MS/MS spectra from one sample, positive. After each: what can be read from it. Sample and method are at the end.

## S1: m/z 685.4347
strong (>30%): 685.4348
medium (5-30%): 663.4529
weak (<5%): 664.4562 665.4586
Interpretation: The ion is C42H63NaO4P+. This ion alone may not settle the call.

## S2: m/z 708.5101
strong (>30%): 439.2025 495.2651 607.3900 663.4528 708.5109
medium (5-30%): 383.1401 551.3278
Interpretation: Losses from the precursor: C2H7N to 663.4528. Candidate ion formulas, none certain: C46H66N3O3+, score 0.38.

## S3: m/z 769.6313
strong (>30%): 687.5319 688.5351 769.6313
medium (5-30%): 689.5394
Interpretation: The ion is C47H86NaO6+. This scan alone may not settle the call.
